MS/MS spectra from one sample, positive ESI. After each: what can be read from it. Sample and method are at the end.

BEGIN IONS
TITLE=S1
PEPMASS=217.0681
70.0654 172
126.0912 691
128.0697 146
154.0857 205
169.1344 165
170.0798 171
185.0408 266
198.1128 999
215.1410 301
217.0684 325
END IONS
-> Mass differences fit CH4O to 185.0408. Fragments with one fitting formula: 70.0654 C4H8N+. Often a marker: 70.0654 (proline immonium); isomers are possible. Observed at 21 s.

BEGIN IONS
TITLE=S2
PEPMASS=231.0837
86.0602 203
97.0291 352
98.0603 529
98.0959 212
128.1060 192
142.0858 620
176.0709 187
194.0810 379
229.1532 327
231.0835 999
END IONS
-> Fragments with one fitting formula: 98.0603 C5H8NO+, 86.0602 C4H8NO+. Observed at 23 s.

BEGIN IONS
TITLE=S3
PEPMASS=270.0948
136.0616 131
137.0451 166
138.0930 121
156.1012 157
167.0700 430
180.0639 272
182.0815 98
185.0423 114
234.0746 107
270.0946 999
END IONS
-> Best ion formula, uncertain: C10H17NNaO6+. Observed at 25 s.
Fragment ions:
- 137.0451: C4H9O5+
- 156.1012: C8H14NO2+
- 167.0700: C9H11O3+
- 180.0639: C7H11NNaO3+ (loss of C3H6O3)
- 182.0815: C9H12NO3+ (loss of CH5NaO3)
- 185.0423: C6H10NaO5+ (loss of C4H7NO)
- 270.0946: precursor

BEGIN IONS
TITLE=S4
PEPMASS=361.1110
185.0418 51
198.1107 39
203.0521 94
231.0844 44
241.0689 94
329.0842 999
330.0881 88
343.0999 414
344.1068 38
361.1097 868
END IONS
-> Ion C13H22NaO10+, likely [M+Na]+ of C13H22O10; structure open. Observed at 26 s.
Fragment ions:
- 185.0418: C6H10NaO5+
- 203.0521: C6H12NaO6+
- 231.0844: C8H16NaO6+
- 241.0689: C9H14NaO6+
- 329.0842: C12H18NaO9+ (loss of CH4O)
- 343.0999: C13H20NaO9+ (loss of H2O)
- 361.1097: precursor

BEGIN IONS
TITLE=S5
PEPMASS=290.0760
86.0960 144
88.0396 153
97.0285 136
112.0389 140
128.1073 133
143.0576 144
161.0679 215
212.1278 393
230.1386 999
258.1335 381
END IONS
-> Fragments with one fitting formula: 112.0389 C5H6NO2+, 97.0285 C5H5O2+, 88.0396 C3H6NO2+, 86.0960 C5H12N+. Observed at 28 s.

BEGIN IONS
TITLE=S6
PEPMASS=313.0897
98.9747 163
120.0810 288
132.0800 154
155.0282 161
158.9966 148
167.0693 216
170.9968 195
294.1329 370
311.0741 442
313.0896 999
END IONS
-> Fragments with one fitting formula: 120.0810 C8H10N+. Often a marker: 120.0810 (phenylalanine immonium); isomers are possible. Observed at 33 s.

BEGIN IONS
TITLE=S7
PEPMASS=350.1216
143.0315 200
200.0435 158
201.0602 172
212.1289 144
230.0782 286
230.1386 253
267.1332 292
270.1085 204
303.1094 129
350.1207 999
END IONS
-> Ion C15H21NNaO7+, likely [M+Na]+ of C15H21NO7; structure open. This scan alone may not settle the call. Observed at 37 s.
Fragment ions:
- 143.0315: C4H8NaO4+
- 200.0435: C10H9NaO3+•
- 212.1289: C11H18NO3+
- 230.0782: C11H13NNaO3+
- 230.1386: C11H20NO4+
- 350.1207: precursor

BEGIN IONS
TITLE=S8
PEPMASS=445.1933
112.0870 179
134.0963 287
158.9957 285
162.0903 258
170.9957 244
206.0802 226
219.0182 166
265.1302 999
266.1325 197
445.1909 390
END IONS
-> Mass differences fit C6H12O6 to 265.1302. Fragments with one fitting formula: 134.0963 C9H12N+, 112.0870 C5H10N3+. Observed at 40 s.

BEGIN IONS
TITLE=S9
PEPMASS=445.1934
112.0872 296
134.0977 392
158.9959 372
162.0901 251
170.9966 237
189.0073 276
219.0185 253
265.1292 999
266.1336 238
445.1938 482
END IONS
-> Mass differences fit C6H12O6 to 265.1292. Fragments with one fitting formula: 112.0872 C5H10N3+. Observed at 41 s.

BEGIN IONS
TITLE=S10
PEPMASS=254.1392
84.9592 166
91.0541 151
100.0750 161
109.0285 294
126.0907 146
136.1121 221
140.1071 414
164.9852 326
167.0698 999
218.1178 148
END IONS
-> Best ion formula, uncertain: C13H20NO4+. Observed at 42 s.
Fragment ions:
- 91.0541: C7H7+
- 100.0750: C5H10NO+
- 109.0285: C6H5O2+
- 126.0907: C7H12NO+
- 136.1121: C9H14N+
- 140.1071: C8H14NO+
- 167.0698: C9H11O3+ (loss of C4H9NO)
- 218.1178: C13H16NO2+ (loss of 2 H2O)

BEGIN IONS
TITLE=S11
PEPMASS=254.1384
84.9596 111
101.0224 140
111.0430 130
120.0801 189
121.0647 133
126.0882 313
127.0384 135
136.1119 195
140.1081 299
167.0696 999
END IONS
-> Ion C13H20NO4+, likely [M+H]+ of C13H19NO4; structure open. Observed at 44 s.
Fragment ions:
- 101.0224: C4H5O3+
- 111.0430: C6H7O2+
- 120.0801: C8H10N+
- 121.0647: C8H9O+
- 127.0384: C6H7O3+
- 136.1119: C9H14N+
- 167.0696: C9H11O3+ (loss of C4H9NO)

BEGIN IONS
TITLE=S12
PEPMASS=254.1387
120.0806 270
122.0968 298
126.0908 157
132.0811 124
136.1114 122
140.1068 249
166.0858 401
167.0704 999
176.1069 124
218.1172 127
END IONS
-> Ion C13H20NO4+, likely [M+H]+ of C13H19NO4; structure open. This scan alone may not settle the call. Observed at 46 s.
Fragment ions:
- 120.0806: C8H10N+
- 122.0968: C8H12N+
- 126.0908: C7H12NO+
- 132.0811: C9H10N+
- 136.1114: C9H14N+
- 140.1068: C8H14NO+
- 166.0858: C9H12NO2+ (loss of C4H8O2)
- 167.0704: C9H11O3+ (loss of C4H9NO)
- 176.1069: C11H14NO+ (loss of C2H6O3)
- 218.1172: C13H16NO2+ (loss of 2 H2O)

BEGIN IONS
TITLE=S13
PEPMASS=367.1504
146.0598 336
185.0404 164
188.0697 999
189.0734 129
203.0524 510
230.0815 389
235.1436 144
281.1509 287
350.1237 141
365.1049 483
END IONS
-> [M+H]+ of C17H22N2O7; a weak lead is 1-beta-D-Glucopyranosyl-L-tryptophan, NC(Cc1cn(C2OC(CO)C(O)C(O)C2O)c2ccccc12)C(=O)O or something close to it. Observed at 47 s.
Fragment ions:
- 146.0598: C9H8NO+
- 185.0404: C3H9N2O7+
- 188.0697: C11H10NO2+
- 230.0815: C13H12NO3+
- 235.1436: C13H19N2O2+
- 350.1237: C17H20NO7+ (loss of NH3)
Chance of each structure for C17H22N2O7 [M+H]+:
- 1-beta-D-Glucopyranosyl-L-tryptophan, NC(Cc1cn(C2OC(CO)C(O)C(O)C2O)c2ccccc12)C(=O)O, p=0.17
- Tryptophan 2-C-mannoside, NC(Cc1c(C2OC(CO)C(O)C(O)C2O)[nH]c2ccccc12)C(=O)O, p=0.07
- not listed, p=0.76

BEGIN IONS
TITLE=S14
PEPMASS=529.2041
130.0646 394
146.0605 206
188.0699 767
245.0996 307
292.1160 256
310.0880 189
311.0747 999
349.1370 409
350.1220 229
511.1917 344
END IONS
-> Best ion formula, uncertain: C23H33N2O12+. This scan alone may not settle the call. Observed at 48 s.
Fragment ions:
- 130.0646: C9H8N+
- 146.0605: C9H8NO+
- 188.0699: C11H10NO2+
- 349.1370: C14H23NO9+•
- 350.1220: C17H20NO7+
- 511.1917: C23H31N2O11+ (loss of H2O)

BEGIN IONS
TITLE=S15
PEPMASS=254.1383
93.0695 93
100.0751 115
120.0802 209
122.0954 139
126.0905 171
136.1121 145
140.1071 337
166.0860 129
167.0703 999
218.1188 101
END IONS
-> Ion C13H20NO4+, likely [M+H]+ of C13H19NO4; structure open. Observed at 54 s.
Fragment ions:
- 93.0695: C7H9+
- 100.0751: C5H10NO+
- 120.0802: C8H10N+
- 122.0954: C8H12N+
- 126.0905: C7H12NO+
- 136.1121: C9H14N+
- 140.1071: C8H14NO+
- 166.0860: C9H12NO2+ (loss of C4H8O2)
- 167.0703: C9H11O3+ (loss of C4H9NO)

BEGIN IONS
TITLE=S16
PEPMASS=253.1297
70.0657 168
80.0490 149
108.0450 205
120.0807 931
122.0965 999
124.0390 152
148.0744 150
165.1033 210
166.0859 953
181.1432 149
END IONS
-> Ion C11H17N4O3+, likely [M+H]+ of C11H16N4O3; structure open. Observed at 61 s.
Fragment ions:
- 70.0657: C4H8N+
- 80.0490: C5H6N+
- 108.0450: C6H6NO+
- 120.0807: C8H10N+
- 122.0965: C8H12N+
- 124.0390: C6H6NO2+
- 148.0744: C7H8N4+•
- 166.0859: C9H12NO2+ (loss of C2H5N3O)

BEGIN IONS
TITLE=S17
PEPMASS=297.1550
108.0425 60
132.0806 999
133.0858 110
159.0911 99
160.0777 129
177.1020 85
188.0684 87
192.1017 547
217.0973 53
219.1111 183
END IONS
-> Best ion formula, uncertain: C13H21N4O4+. Observed at 64 s.
Fragment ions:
- 132.0806: C9H10N+
- 159.0911: C10H11N2+
- 177.1020: C10H13N2O+
- 192.1017: C11H14NO2+
- 217.0973: C12H13N2O2+ (loss of CH8N2O2)
Chance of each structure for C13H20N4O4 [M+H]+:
- COC(=O)C(CCCNC(=N)N)n1c(C=O)ccc1CO (in silico), p=0.15
- not listed, p=0.85

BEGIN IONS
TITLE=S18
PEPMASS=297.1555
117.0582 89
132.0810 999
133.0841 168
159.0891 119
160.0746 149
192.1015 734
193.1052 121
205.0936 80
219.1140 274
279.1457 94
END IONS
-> Best ion formula, uncertain: C13H21N4O4+. Observed at 65 s.
Fragment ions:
- 132.0810: C9H10N+
- 192.1015: C11H14NO2+
- 205.0936: C6H13N4O4+ (loss of C7H8)
- 279.1457: C13H19N4O3+ (loss of H2O)
Chance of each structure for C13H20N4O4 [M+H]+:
- COC(=O)C(CCCNC(=N)N)n1c(C=O)ccc1CO (in silico), p=0.15
- not listed, p=0.85

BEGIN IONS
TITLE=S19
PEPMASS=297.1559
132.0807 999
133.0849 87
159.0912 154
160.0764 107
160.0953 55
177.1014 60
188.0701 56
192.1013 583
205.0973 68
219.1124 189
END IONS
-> Best ion formula, uncertain: C13H21N4O4+. Observed at 78 s.
Fragment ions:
- 132.0807: C9H10N+
- 159.0912: C10H11N2+
- 160.0764: C10H10NO+
- 177.1014: C10H13N2O+
- 188.0701: C11H10NO2+
- 192.1013: C11H14NO2+
- 205.0973: C11H13N2O2+ (loss of C2H8N2O2)
- 219.1124: C12H15N2O2+ (loss of CH6N2O2)
Chance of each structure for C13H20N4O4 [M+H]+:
- COC(=O)C(CCCNC(=N)N)n1c(C=O)ccc1CO (in silico), p=0.15
- not listed, p=0.85

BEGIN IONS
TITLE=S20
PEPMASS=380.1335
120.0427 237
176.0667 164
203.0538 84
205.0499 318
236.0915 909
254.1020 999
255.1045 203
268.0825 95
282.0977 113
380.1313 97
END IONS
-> Best ion formula, uncertain: C18H22NO8+. Observed at 98 s.
Fragment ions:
- 205.0499: C11H9O4+
- 236.0915: C12H14NO4+
- 254.1020: C12H16NO5+
- 282.0977: C13H16NO6+ (loss of C5H6O2)
- 380.1313: precursor

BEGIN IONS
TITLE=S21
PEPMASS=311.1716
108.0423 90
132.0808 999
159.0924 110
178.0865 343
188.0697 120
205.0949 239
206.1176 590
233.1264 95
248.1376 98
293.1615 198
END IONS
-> Mass differences fit H2O to 293.1615. Fragments with one fitting formula: 132.0808 C9H10N+. Ranked ion formulas (unconfirmed): C14H23N4O4+ (score 0.49, explains 54%). Observed at 170 s.

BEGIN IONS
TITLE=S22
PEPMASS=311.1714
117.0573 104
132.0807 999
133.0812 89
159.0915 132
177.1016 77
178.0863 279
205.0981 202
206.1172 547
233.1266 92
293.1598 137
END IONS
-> Mass differences fit H2O to 293.1598. Ranked ion formulas (unconfirmed): C14H23N4O4+ (score 0.79, explains 65%). Top candidate: [M+H]+ of C14H22N4O4. Assuming C14H23N4O4+: peaks explained: 293.1598 C14H21N4O3+, 206.1172 C12H16NO2+, 178.0863 C10H12NO2+, 177.1016 C10H13N2O+, 159.0915 C10H11N2+, 132.0807 C9H10N+. Observed at 172 s.

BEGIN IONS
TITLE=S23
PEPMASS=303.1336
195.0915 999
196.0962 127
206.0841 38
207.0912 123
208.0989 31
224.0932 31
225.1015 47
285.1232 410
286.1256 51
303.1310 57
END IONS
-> [M+H]+ of C16H18N2O4; best candidate, uncertain: Aspergillspin B, OCC(O)C(O)CC(O)c1nccc2c1[nH]c1ccccc12. Likely class: Harmala alkaloids. Observed at 181 s.
Fragment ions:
- 195.0915: C13H11N2+
- 207.0912: C14H11N2+ (loss of C2H8O4)
- 225.1015: C14H13N2O+ (loss of C2H6O3)
- 285.1232: C16H17N2O3+ (loss of H2O)
- 303.1310: precursor
Chance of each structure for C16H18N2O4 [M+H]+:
- Aspergillspin B, OCC(O)C(O)CC(O)c1nccc2c1[nH]c1ccccc12, p=0.63
- not listed, p=0.37

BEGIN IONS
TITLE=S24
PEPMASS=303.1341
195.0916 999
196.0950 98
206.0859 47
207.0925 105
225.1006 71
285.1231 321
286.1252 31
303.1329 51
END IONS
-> [M+H]+ of C16H18N2O4; best candidate, uncertain: Aspergillspin B, OCC(O)C(O)CC(O)c1nccc2c1[nH]c1ccccc12. Likely class: Harmala alkaloids. Observed at 182 s.
Fragment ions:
- 195.0916: C13H11N2+
- 207.0925: C14H11N2+ (loss of C2H8O4)
- 285.1231: C16H17N2O3+ (loss of H2O)
- 303.1329: precursor
Chance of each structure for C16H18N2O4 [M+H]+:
- Aspergillspin B, OCC(O)C(O)CC(O)c1nccc2c1[nH]c1ccccc12, p=0.63
- not listed, p=0.37

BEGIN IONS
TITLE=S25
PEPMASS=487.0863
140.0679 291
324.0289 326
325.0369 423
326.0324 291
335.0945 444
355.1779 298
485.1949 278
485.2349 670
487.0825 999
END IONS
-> Best ion formula, uncertain: C21H20NaO12+. This scan alone may not settle the call. Observed at 240 s.

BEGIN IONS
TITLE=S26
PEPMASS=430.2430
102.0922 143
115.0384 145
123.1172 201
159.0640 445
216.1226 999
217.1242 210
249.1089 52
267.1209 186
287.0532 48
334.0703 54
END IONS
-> Fragments with one fitting formula: 123.1172 C9H15+, 115.0384 C5H7O3+. Observed at 244 s.

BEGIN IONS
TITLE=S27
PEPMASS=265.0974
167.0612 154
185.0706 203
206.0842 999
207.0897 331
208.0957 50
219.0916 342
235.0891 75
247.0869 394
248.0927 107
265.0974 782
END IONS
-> Likely Perlolyrine, OCc1ccc(-c2nccc3c2[nH]c2ccccc23)o1 (C16H12N2O2, [M+H]+). Observed at 246 s.
Fragment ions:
- 167.0612: C11H7N2+ (piece *c1nccc2c1[nH]c1ccccc12)
- 185.0706: C11H9N2O+ (loss of C5H4O)
- 206.0842: C14H10N2+•
- 219.0916: C15H11N2+ (loss of CH2O2)
- 247.0869: C16H11N2O+ (loss of H2O)
- 265.0974: precursor
Chance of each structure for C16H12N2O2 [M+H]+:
- Perlolyrine, OCc1ccc(-c2nccc3c2[nH]c2ccccc23)o1, p=0.74
- not listed, p=0.26

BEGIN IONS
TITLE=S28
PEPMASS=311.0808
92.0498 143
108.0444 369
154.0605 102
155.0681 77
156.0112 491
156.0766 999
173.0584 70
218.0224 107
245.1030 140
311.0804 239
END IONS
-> Likely Sulfadimethoxine, COc1cc(NS(=O)(=O)c2ccc(N)cc2)nc(OC)n1 (C12H14N4O4S, [M+H]+). Likely class: Benzene and substituted derivatives. Observed at 270 s.
Fragment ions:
- 92.0498: C6H6N+ (piece *c1ccc(N)cc1)
- 108.0444: C6H6NO+
- 154.0605: C6H8N3O2+ (piece *Nc1cc(OC)nc(OC)n1)
- 156.0112: C6H6NO2S+ (piece *S(=O)(=O)c1ccc(N)cc1)
- 156.0766: C6H10N3O2+ (piece *Nc1cc(OC)nc(OC)n1)
- 218.0224: C6H8N3O4S+ (piece *S(=O)(=O)Nc1cc(OC)nc(OC)n1)
- 245.1030: C12H13N4O2+ (loss of H2O2S)
- 311.0804: precursor
Chance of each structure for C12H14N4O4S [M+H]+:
- Sulfadimethoxine, COc1cc(NS(=O)(=O)c2ccc(N)cc2)nc(OC)n1, p=0.79
- sulphamoprine, COc1cc(OC)nc(NS(=O)(=O)c2ccc(N)cc2)n1, p=0.09
- Sulfadoxine, COc1ncnc(NS(=O)(=O)c2ccc(N)cc2)c1OC, p=0.05
- not listed, p=0.07

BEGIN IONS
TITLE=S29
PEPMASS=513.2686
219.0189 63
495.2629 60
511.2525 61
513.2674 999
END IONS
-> Best ion formula, uncertain: C25H38N4NaO6+. Observed at 277 s.

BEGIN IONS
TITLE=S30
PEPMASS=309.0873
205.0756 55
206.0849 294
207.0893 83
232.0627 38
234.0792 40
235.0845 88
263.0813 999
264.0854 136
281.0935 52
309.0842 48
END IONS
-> Likely Flazin, O=C(O)c1cc2c([nH]c3ccccc32)c(-c2ccc(CO)o2)n1 (C17H12N2O4, [M+H]+). Likely class: Harmala alkaloids. Observed at 283 s.
Fragment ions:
- 205.0756: C14H9N2+
- 263.0813: C16H11N2O2+ (loss of CH2O2)
- 309.0842: precursor
Chance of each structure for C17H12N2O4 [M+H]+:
- Flazin, O=C(O)c1cc2c([nH]c3ccccc32)c(-c2ccc(CO)o2)n1, p=0.81
- not listed, p=0.19

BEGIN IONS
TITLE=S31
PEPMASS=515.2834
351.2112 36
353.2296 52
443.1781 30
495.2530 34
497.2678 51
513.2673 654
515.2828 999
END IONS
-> Ion formula C24H44NaO10+; adduct and structure open. This scan alone may not settle the call. Observed at 287 s.

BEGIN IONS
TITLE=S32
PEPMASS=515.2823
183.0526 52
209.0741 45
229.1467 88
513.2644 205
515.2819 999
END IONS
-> Ion formula C24H44NaO10+; adduct and structure open. This scan alone may not settle the call. Observed at 295 s.

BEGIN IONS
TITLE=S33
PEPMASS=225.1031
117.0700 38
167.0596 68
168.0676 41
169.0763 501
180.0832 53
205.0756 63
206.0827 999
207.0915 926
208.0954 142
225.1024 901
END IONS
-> Ion formula C14H13N2O+; adduct and structure open. Observed at 362 s.
Fragment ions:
- 167.0596: C11H7N2+ (loss of C3H6O)
- 169.0763: C11H9N2+ (loss of C3H4O)
- 207.0915: C14H11N2+ (loss of H2O)
- 225.1024: precursor

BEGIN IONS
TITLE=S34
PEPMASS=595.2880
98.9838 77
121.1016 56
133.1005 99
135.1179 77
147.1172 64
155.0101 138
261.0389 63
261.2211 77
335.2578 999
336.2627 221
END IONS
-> Probably LPI 18:3, C27H47O12P, as [M+H]+. Observed at 383 s.
Fragment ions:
- 98.9838: H4O4P+
- 121.1016: C9H13+
- 133.1005: C10H13+
- 147.1172: C11H15+
- 155.0101: C3H8O5P+
- 261.0389: C13H9O6+
- 261.2211: C18H29O+
- 335.2578: C21H35O3+

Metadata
Source given for the study: food metagenome
Mass spectrometer: maXis
Preparation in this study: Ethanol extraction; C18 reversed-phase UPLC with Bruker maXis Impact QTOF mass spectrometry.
Method: C18 RP-UPLC, Bruker maXis Impact QTOF
Material: food
Extract: ethanol
Title: ONR - Human Diet - QTOF
